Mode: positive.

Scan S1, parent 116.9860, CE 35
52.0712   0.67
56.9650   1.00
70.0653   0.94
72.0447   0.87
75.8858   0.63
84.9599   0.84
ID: Likely inorganic or metal-containing ion. This scan alone may not settle the call. The spectrum may be mixed. Observed at 5 s.

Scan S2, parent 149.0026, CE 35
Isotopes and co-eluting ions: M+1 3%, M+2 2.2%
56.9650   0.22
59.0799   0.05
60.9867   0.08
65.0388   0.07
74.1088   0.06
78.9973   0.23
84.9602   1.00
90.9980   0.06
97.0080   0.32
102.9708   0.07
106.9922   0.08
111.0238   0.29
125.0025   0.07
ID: Reads as calcium adduct ion (CaC5H5N2O+). Observed at 3 s.

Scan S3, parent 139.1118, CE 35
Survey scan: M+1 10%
53.8981   0.03
55.0545   0.11 [C4H7+ (loss of C5H8O)]
56.9650   0.10
59.0493   0.03
60.9868   0.04
67.0547   0.03
69.0339   1.00 [C4H5O+ (loss of C5H10)]
69.0701   0.09 [C5H9+ (loss of C4H6O)]
77.0389   0.05 [C6H5+ (loss of C3H10O)]
78.9974   0.07
79.0545   0.06 [C6H7+ (loss of C3H8O)]
79.9717   0.03
81.0702   0.10 [C6H9+ (loss of C3H6O)]
82.0735   0.08
83.0496   0.14 [C5H7O+ (loss of C4H8)]
83.0858   0.03
84.9602   0.50
91.0449   0.03
91.0545   0.05 [C7H7+ (loss of C2H8O)]
93.0702   0.07 [C7H9+ (loss of C2H6O)]
95.0495   0.05 [C6H7O+ (loss of C3H8)]
95.0861   0.06 [C7H11+ (loss of C2H4O)]
96.0892   0.03
97.0079   0.09
97.0651   0.11 [C6H9O+ (loss of C3H6)]
102.9706   0.07
105.0703   0.05 [C8H9+ (loss of CH6O)]
108.8845   0.03
111.0238   0.16
121.1016   0.11 [C9H13+ (loss of H2O)]
121.8910   0.03
139.1123   0.87 [precursor]
ID: C9H15O+; most likely C9H14O as [M+H]+. No structure assigned. Observed at 2 s.
Structure candidates for C9H14O [M+H]+, most likely first: Isophorone, CC1=CC(=O)CC(C)(C)C1, p=49% | 3,4,5-trimethylcyclohex-2-en-1-one, CC1=CC(=O)CC(C)C1C, p=9% | 3,5-dimethylcyclohept-2-en-1-one, CC1=CC(=O)CCC(C)C1, p=5% | 5-ethyl-3-methylcyclohex-2-en-1-one, CCC1CC(=O)C=C(C)C1, p=5% | not listed, p=32%

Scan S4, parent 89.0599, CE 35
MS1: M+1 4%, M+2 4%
56.1608   0.05
61.0288   1.00 [C2H5O2+ (loss of C2H4)]
61.5574   0.05
67.6237   0.05
70.4800   0.04
77.0151   0.04
80.1504   0.04
80.3052   0.04
84.6246   0.04
ID: Tentatively Ethyl acetate, CCOC(C)=O (C4H8O2, [M+H]+). This scan alone may not settle the call. Observed at 5 s.
Structure candidates for C4H8O2 [M+H]+, most likely first: Ethyl acetate, CCOC(C)=O, p=54% | Isopropyl formate, CC(C)OC=O, p=10% | 1,3-Dioxane, C1COCOC1, p=3% | not listed, p=33%

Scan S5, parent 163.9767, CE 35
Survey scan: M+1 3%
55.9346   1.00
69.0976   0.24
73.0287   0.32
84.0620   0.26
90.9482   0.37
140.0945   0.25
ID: Likely inorganic or metal-containing ion. This scan alone may not settle the call. Observed at 5 s.

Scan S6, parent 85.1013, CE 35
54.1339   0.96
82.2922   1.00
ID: Best ion formula, uncertain: C6H13+. This scan alone may not settle the call. Some main peaks are unassigned, so the spectrum may be mixed. The spectrum may be mixed. Observed at 10 s.

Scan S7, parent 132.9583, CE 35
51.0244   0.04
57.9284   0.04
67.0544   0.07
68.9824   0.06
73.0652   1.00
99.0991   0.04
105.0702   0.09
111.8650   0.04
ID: Unassigned. The spectrum may be mixed. Observed at 6 s.

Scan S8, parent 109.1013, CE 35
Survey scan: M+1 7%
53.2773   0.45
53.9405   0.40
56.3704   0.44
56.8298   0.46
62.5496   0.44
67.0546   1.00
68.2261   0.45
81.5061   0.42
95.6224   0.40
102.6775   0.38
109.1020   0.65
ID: Ion formula C8H13+; adduct and structure open. This scan alone may not settle the call. Some main peaks are unassigned, so the spectrum may be mixed. Observed at 5 s.

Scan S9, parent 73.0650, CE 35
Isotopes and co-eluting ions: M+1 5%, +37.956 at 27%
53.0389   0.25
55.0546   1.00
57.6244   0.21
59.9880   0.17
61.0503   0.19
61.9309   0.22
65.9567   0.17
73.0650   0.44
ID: Ion formula C4H9O+; adduct and structure open. This scan alone may not settle the call. Observed at 4 s.

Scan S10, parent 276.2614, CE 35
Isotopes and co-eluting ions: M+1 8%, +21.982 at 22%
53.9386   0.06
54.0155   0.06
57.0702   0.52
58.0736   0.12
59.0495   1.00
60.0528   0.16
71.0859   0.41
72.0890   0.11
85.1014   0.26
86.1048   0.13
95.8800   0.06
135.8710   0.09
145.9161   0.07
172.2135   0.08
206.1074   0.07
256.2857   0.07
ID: C16H35O3+; most likely C16H34O3 as [M+H]+. No structure assigned. The selected precursor is its M+1 isotope peak. Observed at 9 s.

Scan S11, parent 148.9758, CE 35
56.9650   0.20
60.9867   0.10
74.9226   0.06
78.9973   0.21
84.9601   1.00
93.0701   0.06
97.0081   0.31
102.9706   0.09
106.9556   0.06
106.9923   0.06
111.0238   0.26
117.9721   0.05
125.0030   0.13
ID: Mass differences fit CH2O2 + H2O to 84.9601. The spectrum may be mixed. Observed at 8 s.

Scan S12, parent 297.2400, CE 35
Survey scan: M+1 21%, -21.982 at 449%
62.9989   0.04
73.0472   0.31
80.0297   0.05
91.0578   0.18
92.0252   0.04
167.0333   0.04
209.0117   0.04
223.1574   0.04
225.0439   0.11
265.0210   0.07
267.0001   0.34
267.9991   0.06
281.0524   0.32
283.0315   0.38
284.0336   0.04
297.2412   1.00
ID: Ion formula C16H34NaO3+; adduct and structure open. This ion alone may not settle the call. Some main peaks are unassigned, so the spectrum may be mixed. Observed at 2 s.

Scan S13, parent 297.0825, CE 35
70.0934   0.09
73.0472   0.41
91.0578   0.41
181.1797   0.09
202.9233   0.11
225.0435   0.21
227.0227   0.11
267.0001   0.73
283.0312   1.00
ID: Likely siloxane background ion. The spectrum may be mixed. Observed at 4 s.

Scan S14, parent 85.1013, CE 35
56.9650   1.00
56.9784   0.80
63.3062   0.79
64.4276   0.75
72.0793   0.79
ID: Best ion formula, uncertain: C6H13+. Some main peaks are unassigned, so the spectrum may be mixed. The spectrum may be mixed. Observed at 5 s.

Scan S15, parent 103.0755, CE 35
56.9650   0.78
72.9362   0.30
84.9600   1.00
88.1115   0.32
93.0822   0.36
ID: C5H11O2+; most likely C5H10O2 as [M+H]+. No structure assigned. Some main peaks are unassigned, so the spectrum may be mixed. The spectrum may be mixed. Observed at 8 s.

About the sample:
Sample origin: Vibrio cholerae
MS platform: Thermo Fusion Orbitrap
Strain: N16961 background
Method: rp pos
Material: bacterial cells
Run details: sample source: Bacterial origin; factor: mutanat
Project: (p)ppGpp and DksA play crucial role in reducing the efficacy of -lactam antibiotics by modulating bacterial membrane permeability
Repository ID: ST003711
